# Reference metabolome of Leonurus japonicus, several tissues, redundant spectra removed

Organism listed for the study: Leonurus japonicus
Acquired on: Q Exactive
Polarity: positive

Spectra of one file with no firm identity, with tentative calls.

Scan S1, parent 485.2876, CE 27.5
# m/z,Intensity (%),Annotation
55.0550,2,
57.0343,8,C3H5O+
57.0708,34,C4H9+
67.0551,7,C5H7+
69.0707,8,C5H9+
70.0657,2,
71.0863,21,C5H11+
81.0706,10,C6H9+
83.0862,8,C6H11+
85.1018,11,C6H13+
87.0449,11,C4H7O2+
89.0603,4,C4H9O2+
91.0549,4,
91.0783,2,
95.0862,9,C7H11+
97.1018,4,
98.9847,19,H4O4P+
109.1013,5,C8H13+
133.1012,3,
155.0106,12,C3H8O5P+
167.0018,2,
173.0210,2,
313.2735,100,C19H37O3+
421.2294,2,
449.2653,5,
485.2853,33,C22H46O9P+ precursor
Annotation: A weak lead: LPG 16:0, C22H45O9P, [M+H]+. Confidence 0.64.

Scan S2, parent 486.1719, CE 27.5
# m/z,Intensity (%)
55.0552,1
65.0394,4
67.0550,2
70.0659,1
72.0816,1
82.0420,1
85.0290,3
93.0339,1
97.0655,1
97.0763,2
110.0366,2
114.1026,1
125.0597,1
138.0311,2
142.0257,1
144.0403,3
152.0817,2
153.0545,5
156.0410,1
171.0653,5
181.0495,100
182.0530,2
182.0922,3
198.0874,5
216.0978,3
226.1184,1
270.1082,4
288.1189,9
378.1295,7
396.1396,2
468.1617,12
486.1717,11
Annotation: Neutral losses: H2O to 468.1617. Formula candidates: C20H28N3O11+ (score 0.83, explains 90%). Top candidate: [M+H]+ of C20H27N3O11. Under C20H28N3O11+: fragments: 468.1617 C20H26N3O10+, 378.1295 C17H20N3O7+, 288.1189 C11H18N3O6+, 198.0874 C8H12N3O3+, 181.0495 C9H9O4+, 171.0653 C8H11O4+, 153.0545 C8H9O3+. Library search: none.

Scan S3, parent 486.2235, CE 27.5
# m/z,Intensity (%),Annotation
55.0300,3,C2H3N2+
72.0815,21,C4H10N+
73.0654,4,C4H9O+
86.0972,3,C5H12N+
97.0654,12,C6H9O+
97.0763,10,C5H9N2+
114.1029,28,C5H12N3+
132.1132,42,C5H14N3O+
137.0596,46,C8H9O2+
163.0391,10,C9H7O3+
173.0594,3,C11H9O2+
201.0546,29,C12H9O3+
205.0646,3,C15H9O+
206.0728,4,
213.0546,4,C13H9O3+
215.0698,4,C13H11O3+
233.0602,4,C16H9O2+
234.0678,12,C16H10O2+•
235.0753,3,C16H11O2+
245.0601,4,C17H9O2+
249.0911,6,C17H13O2+
251.0700,3,C16H11O3+
259.0966,17,C15H15O4+
262.0620,17,C15H8N3O2+
263.0699,4,C17H11O3+
273.0547,4,
277.0854,15,
290.0571,24,
293.0807,4,C18H13O4+
305.0805,38,
307.0971,4,C19H15O4+
322.0829,4,
325.1082,8,C19H17O5+
337.1072,40,C20H17O5+
355.1173,6,C20H19O6+
486.2232,100,C25H32N3O7+ precursor
Annotation: C25H32N3O7+; most likely C25H31N3O7 as [M+H]+. No structure assigned. Confidence 0.75.
Structure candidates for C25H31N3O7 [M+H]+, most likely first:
0.38 COc1cc(C2Oc3c(OC)cc(C=CC(=O)NCCCCNC(N)=O)cc3C2CO)ccc1O
0.62 not listed

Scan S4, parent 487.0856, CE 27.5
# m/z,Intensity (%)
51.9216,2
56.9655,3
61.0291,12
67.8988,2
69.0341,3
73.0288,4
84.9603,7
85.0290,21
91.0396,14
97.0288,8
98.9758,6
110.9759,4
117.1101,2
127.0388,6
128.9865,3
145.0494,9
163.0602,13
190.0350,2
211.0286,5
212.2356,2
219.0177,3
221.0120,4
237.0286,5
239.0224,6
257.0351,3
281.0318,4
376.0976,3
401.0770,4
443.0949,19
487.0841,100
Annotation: Fragments with one fitting formula: 163.0602 C6H11O5+, 127.0388 C6H7O3+, 97.0288 C5H5O2+, 91.0396 C3H7O3+, 85.0290 C4H5O2+, 73.0288 C3H5O2+, 69.0341 C4H5O+. Possible markers: 163.0602 (hexose oxonium). Formula: undetermined. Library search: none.

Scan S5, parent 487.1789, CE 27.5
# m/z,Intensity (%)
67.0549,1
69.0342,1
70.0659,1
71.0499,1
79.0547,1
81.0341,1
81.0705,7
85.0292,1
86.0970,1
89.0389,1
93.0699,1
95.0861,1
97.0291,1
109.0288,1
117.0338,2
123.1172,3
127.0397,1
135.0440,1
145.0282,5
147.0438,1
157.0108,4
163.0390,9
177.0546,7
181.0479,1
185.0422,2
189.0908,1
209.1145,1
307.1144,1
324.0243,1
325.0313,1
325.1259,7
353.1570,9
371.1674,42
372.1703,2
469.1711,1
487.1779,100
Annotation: Neutral losses: C6H10O5 to 325.1259. Fragments with one fitting formula: 123.1172 C9H15+, 81.0705 C6H9+. Formula: undetermined. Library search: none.

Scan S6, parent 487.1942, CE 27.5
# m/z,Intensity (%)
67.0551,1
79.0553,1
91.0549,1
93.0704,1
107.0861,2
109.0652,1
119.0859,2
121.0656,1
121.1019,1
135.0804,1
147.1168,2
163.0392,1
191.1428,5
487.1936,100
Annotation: Fragments with one fitting formula: 147.1168 C11H15+, 135.0804 C9H11O+, 121.1019 C9H13+, 119.0859 C9H11+, 109.0652 C7H9O+, 107.0861 C8H11+, 93.0704 C7H9+, 91.0549 C7H7+. Possible markers: 91.0549 (benzyl or tropylium). Formula: undetermined. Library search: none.

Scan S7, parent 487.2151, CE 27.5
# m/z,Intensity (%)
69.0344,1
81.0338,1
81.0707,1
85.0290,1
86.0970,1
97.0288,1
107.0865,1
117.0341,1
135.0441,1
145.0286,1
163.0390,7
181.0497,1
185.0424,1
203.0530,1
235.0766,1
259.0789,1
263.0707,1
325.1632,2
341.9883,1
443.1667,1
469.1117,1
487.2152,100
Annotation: Neutral losses: C6H10O5 to 325.1632. Fragments with one fitting formula: 97.0288 C5H5O2+, 86.0970 C5H12N+, 85.0290 C4H5O2+, 81.0338 C5H5O+. Formula: undetermined. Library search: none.

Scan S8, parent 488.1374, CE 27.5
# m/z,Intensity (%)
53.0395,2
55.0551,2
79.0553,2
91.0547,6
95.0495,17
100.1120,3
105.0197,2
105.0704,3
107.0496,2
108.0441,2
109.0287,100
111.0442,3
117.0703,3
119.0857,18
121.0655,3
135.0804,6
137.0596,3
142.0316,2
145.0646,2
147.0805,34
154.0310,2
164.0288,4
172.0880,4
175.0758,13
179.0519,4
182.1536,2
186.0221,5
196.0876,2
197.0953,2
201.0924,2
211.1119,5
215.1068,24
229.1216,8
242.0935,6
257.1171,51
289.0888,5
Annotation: Formula candidates: C24H26NO8S+ (score 0.50, explains 93%). Under C24H26NO8S+: fragments: 257.1171 C16H17O3+, 215.1068 C14H15O2+, 211.1119 C15H15O+, 186.0221 C7H8NO3S+, 179.0519 C10H11OS+, 175.0758 C11H11O2+, 147.0805 C10H11O+, 135.0804 C9H11O+, 119.0857 C9H11+, 109.0287 C6H5O2+, 95.0495 C6H7O+, 91.0547 C7H7+. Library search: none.

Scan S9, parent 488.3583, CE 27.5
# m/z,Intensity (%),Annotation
57.0707,78,C4H9+ (*C(C)(C)C)
87.0447,8,C4H7O2+
89.0603,100,
91.0548,12,C7H7+
93.0703,18,C7H9+
95.0497,6,C6H7O+
103.0548,2,
105.0450,3,
107.0709,2,
107.0858,3,
118.0778,3,
119.0496,6,C8H7O+
119.0859,6,C9H11+
121.0650,62,C8H9O+
130.0863,2,
133.0860,60,
135.0805,4,
135.1168,3,
147.0806,14,C10H11O+
149.0960,4,
150.0672,3,
159.1169,3,
165.0911,35,C10H13O2+
167.1069,2,
177.1123,23,
209.1174,15,C12H17O3+
221.1379,3,
233.1900,19,C16H25O+ (*CCOc1ccc(C(C)(C)CC(C)(C)C)cc1)
253.1437,4,C14H21O4+
271.1538,8,C14H23O5+
277.2159,37,
315.1804,4,C16H27O6+
321.2417,7,
359.2062,73,C18H31O7+ (*c1ccc(OCCOCCOCCOCCOCCOCCO)cc1)
360.2094,4,
471.3311,30,C26H47O7+ (loss of NH3)
Annotation: Likely CC(C)(C)CC(C)(C)c1ccc(OCCOCCOCCOCCOCCOCCO)cc1 (C26H46O7, [M+NH4]+). Confidence 0.78.
Structure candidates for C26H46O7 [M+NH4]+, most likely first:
0.78 CC(C)(C)CC(C)(C)c1ccc(OCCOCCOCCOCCOCCOCCO)cc1
0.22 not listed

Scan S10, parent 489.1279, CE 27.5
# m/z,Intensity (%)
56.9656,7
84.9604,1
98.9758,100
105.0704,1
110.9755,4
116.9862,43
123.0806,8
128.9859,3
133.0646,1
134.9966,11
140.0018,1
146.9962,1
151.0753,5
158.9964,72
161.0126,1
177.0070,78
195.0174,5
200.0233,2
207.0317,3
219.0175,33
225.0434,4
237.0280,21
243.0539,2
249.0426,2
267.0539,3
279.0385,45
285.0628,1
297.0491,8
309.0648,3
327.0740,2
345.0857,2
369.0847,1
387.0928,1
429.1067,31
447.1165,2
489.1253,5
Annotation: Neutral losses: C2H4O2 to 429.1067. Fragments with one fitting formula: 123.0806 C8H11O+. Formula: undetermined. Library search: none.

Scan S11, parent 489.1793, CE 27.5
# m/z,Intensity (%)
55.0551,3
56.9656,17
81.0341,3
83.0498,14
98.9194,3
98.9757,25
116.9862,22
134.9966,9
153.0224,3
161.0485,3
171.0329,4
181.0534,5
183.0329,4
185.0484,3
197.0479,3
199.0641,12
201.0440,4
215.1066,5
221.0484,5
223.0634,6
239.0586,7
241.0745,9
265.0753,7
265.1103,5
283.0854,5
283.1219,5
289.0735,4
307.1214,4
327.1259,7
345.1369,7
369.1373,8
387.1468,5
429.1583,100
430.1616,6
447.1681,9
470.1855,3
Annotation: Neutral losses: C2H4O2 to 429.1583. Fragments with one fitting formula: 83.0498 C5H7O+. Formula: undetermined. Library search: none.

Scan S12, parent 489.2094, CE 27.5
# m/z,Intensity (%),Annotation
56.9656,1,
67.0549,1,C5H7+
79.0548,1,C6H7+
80.9485,2,
81.0705,1,C6H9+
91.0549,1,C7H7+
93.0704,1,C7H9+
95.0860,1,C7H11+
98.9760,1,
105.0703,1,C8H9+
107.0860,1,C8H11+
109.0654,1,C7H9O+
116.9861,1,
119.0857,1,C9H11+
121.1010,1,C9H13+
133.1013,1,C10H13+
134.9967,1,
137.0961,1,C9H13O+
195.0656,1,C10H11O4+
199.0649,1,
209.1331,1,C16H17+
215.1433,1,C15H19O+
240.9275,1,
265.1113,1,
325.1759,2,
341.1723,4,C19H26NaO4+
369.1281,1,
369.1681,7,C20H26NaO5+
385.1963,1,
401.1935,3,C21H30NaO6+ (loss of C3H4O3)
411.1769,1,
429.1964,9,
430.1940,1,
461.2127,1,
489.2093,100,C24H34NaO9+ precursor
Annotation: The ion is C24H34NaO9+. Confidence 0.98.

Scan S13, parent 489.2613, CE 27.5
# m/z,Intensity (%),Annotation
55.0551,14,C4H7+
57.0343,15,C3H5O+
67.0550,60,C5H7+
69.0706,17,C5H9+
79.0549,41,C6H7+
81.0705,60,C6H9+
83.0861,8,C6H11+
91.0548,25,C7H7+
93.0703,52,C7H9+
95.0860,45,C7H11+
98.9846,82,H4O4P+
105.0703,20,C8H9+
107.0859,32,C8H11+
109.1015,24,C8H13+
117.0699,9,C9H9+
119.0855,17,C9H11+
121.1014,25,C9H13+
123.1170,9,C9H15+
131.0856,16,C10H11+
133.1013,14,C10H13+
135.1167,21,C10H15+
136.9995,7,C3H6O4P+
145.1012,13,C11H13+
147.1166,11,C11H15+
149.1325,12,C11H17+
155.0103,75,C3H8O5P+
159.1171,14,C12H15+
161.1320,7,C12H17+
163.1479,10,C12H19+
173.1324,10,C13H17+
229.0474,8,C6H14O7P+
243.2110,18,C18H27+
261.2213,38,C18H29O+
317.2474,16,C21H33O2+
335.2577,100,C21H35O3+
471.2503,15,C24H40O7P+ (loss of H2O)
Annotation: Best ion formula, uncertain: C24H42O8P+. Confidence 0.52.

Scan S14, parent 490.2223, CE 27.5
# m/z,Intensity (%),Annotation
53.0394,1,
55.0551,14,C4H7+
83.0498,100,C5H7O+
84.0530,1,
Annotation: Best ion formula, uncertain: C29H32NO6+. Confidence 0.89.

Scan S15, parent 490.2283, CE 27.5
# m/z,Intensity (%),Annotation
55.0551,10,C4H7+
60.0189,5,
67.0548,5,C5H7+
69.0706,8,C5H9+
79.0547,10,C6H7+
81.0706,7,C6H9+
83.0498,9,C5H7O+
85.0657,5,C5H9O+
91.0546,8,C7H7+
93.0702,11,C7H9+
95.0495,8,C6H7O+
97.0285,6,C5H5O2+
97.0653,6,C6H9O+
105.0703,16,C8H9+
107.0859,100,C8H11+
109.1017,7,C8H13+
119.0855,7,C9H11+
121.1011,25,C9H13+
123.0807,5,C8H11O+
131.0859,17,C10H11+
133.1012,98,C10H13+
135.0804,9,C9H11O+
135.1169,11,C10H15+
143.0339,5,C6H7O4+
143.0856,6,C11H11+
145.1015,8,C11H13+
147.1171,10,C11H15+
149.1326,15,C11H17+
153.0914,6,C9H13O2+
158.1084,5,
163.1483,17,C12H19+
167.0699,7,C9H11O3+
173.1322,33,C13H17+
175.1484,7,C13H19+
191.1429,65,C13H19O+
209.1539,19,C13H21O2+
Annotation: Best ion formula, uncertain: C22H36NO11+. Confidence 0.61.
